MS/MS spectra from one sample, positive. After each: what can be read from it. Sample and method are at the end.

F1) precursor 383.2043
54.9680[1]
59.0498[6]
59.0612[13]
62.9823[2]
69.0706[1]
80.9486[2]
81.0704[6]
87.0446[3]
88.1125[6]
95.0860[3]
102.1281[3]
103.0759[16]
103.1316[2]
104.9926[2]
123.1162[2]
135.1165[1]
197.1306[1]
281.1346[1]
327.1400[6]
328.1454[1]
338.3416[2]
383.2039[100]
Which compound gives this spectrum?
Likely Tributyl citrate, CCCCOC(=O)CC(O)(CC(=O)OCCCC)C(=O)OCCCC (C18H32O7, [M+Na]+). (p = 0.71). Observed at 830 s.
Structure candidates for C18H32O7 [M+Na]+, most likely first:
- Tributyl citrate, CCCCOC(=O)CC(O)(CC(=O)OCCCC)C(=O)OCCCC 71%
- something else 29%
Peak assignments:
- 383.2039: precursor
- 135.1165: C10H15+
- 103.0759: C5H11O2+ (piece *C(=O)OCCCC)
- 95.0860: C7H11+
- 87.0446: C4H7O2+
- 81.0704: C6H9+
- 69.0706: C5H9+
- 59.0498: C3H7O+

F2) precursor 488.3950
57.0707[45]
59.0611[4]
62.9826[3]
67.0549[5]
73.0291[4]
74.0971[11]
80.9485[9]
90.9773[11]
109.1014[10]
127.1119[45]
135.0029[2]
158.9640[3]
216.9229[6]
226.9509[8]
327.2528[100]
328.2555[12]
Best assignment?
Ion formula probably C27H54NO6+. Observed at 832 s.
Peak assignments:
- 327.2528: C19H35O4+
- 127.1119: C8H15O+
- 109.1014: C8H13+
- 73.0291: C3H5O2+
- 67.0549: C5H7+
- 57.0707: C4H9+

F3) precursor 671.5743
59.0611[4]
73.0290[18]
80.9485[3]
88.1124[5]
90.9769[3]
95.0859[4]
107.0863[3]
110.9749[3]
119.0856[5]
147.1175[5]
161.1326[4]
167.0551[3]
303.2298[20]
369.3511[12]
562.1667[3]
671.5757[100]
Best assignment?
C45H76NaO2+; most likely C45H76O2 as [M+Na]+. No structure assigned. Likely class: Steroids and steroid derivatives. A better scan would help confirm this. (p = 0.88). Observed at 830 s.
Peak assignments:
- 671.5757: precursor
- 303.2298: C18H32NaO2+
- 161.1326: C12H17+
- 147.1175: C11H15+
- 119.0856: C9H11+
- 107.0863: C8H11+
- 95.0859: C7H11+
- 73.0290: C3H5O2+

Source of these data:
Organism: Homo sapiens
Extract: chloroform/methanol (2:1)
Material: plasma
Data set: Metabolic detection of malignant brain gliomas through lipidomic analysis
